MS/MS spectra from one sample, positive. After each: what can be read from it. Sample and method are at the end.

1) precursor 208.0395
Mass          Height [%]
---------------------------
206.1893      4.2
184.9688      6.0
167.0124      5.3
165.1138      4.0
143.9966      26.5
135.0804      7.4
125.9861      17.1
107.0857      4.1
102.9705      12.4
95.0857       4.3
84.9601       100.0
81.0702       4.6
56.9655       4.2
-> Likely inorganic or metal-containing ion. (p = 0.80). Observed at 153 s.

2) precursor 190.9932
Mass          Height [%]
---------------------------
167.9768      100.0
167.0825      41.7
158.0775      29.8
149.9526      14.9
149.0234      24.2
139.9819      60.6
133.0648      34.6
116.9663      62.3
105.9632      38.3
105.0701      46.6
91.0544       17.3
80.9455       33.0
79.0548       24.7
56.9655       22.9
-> Likely inorganic or metal-containing ion. This scan alone may not settle the call. (p = 0.78). Observed at 153 s.

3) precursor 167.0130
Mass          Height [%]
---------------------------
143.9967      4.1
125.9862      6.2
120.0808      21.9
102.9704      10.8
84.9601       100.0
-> Reads as calcium adduct ion (CaC5H7N2O2+). (p = 0.86). Observed at 154 s.

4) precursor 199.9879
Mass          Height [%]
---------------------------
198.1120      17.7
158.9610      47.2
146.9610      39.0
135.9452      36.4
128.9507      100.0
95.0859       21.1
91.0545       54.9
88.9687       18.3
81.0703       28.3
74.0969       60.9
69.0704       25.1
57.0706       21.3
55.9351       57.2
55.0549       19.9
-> Reads as iron adduct ion (FeC5H8N2O3+). (p = 0.96). Observed at 154 s.

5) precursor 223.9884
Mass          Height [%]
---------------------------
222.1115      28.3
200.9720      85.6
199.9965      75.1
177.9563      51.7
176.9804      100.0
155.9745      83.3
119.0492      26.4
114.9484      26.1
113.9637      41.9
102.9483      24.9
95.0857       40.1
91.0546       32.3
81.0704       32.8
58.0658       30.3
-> Likely inorganic or metal-containing ion. This scan alone may not settle the call. (p = 0.76). Observed at 154 s.

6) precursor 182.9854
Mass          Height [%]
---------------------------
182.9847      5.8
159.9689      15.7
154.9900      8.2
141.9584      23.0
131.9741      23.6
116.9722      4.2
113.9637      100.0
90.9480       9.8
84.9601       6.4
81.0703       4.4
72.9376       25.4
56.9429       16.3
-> Likely inorganic or metal-containing ion. (p = 0.80). Observed at 154 s.

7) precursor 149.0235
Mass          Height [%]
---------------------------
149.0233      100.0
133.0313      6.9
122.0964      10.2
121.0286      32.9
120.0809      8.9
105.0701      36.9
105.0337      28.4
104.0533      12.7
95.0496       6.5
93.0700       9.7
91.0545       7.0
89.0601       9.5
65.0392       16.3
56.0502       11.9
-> Mass differences fit CO to 121.0286, CO2 to 105.0337. Fragments with one fitting formula: 65.0392 C5H5+. No confident formula. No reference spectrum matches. Observed at 157 s.

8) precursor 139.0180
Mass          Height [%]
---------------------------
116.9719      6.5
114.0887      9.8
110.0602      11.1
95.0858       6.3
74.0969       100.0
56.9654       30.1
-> No confident formula. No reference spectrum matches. Observed at 159 s.

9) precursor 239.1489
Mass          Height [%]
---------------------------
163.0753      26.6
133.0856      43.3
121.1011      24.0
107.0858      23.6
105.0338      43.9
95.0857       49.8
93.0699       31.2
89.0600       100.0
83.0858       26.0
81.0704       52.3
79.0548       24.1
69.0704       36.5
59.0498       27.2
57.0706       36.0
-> Ion formula probably C10H23O6+. (p = 0.85). Observed at 159 s.
Peak assignments: 57.0706: C4H9+ | 59.0498: C3H7O+ | 69.0704: C5H9+ | 79.0548: C6H7+ | 81.0704: C6H9+ | 83.0858: C6H11+ | 89.0600: C4H9O2+ | 93.0699: C7H9+ | 95.0857: C7H11+ | 105.0338: C7H5O+ | 107.0858: C8H11+ | 121.1011: C9H13+ | 133.0856: C6H13O3+

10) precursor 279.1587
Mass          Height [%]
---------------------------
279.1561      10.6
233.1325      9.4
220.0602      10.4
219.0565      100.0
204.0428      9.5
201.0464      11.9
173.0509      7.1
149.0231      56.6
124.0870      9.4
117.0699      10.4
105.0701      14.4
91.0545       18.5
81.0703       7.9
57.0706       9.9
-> Composition C16H23O4+; not identified further. Observed at 162 s.

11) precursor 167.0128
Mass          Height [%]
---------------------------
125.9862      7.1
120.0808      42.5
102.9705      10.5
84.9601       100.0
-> Reads as calcium adduct ion (CaC5H7N2O2+). This scan alone may not settle the call. (p = 0.84). Observed at 165 s.

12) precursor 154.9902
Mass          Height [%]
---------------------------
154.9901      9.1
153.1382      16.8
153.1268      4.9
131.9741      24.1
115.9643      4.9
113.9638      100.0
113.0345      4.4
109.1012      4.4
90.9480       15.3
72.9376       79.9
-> Likely inorganic or metal-containing ion. (p = 0.80). Observed at 165 s.

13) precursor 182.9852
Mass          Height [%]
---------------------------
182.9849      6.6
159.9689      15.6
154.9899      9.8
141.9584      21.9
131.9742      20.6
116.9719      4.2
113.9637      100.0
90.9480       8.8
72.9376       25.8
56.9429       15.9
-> Likely inorganic or metal-containing ion. (p = 0.80). Observed at 165 s.

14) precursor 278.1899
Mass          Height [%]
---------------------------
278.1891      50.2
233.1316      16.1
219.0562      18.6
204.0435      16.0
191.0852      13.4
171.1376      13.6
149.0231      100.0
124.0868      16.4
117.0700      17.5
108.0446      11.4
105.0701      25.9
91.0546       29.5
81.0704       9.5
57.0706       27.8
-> Composition C20H24N+; not identified further. Observed at 167 s.

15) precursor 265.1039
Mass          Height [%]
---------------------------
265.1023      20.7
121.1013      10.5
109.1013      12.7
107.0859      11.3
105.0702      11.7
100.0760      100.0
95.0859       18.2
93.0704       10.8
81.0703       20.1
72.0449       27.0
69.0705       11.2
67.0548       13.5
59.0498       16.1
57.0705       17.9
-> Ion formula probably C12H18NaO5+. This ion alone may not settle the call. (p = 0.58). Observed at 167 s.
Peak assignments: 57.0705: C4H9+ | 59.0498: C3H7O+ | 67.0548: C5H7+ | 69.0705: C5H9+ | 81.0703: C6H9+ | 93.0704: C7H9+ | 95.0859: C7H11+ | 105.0702: C8H9+ | 107.0859: C8H11+ | 109.1013: C8H13+ | 121.1013: C9H13+ | 265.1023: C12H18NaO5+ precursor

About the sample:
Mass spectrometer: Q Exactive Plus
Run type: pooled QC
Method: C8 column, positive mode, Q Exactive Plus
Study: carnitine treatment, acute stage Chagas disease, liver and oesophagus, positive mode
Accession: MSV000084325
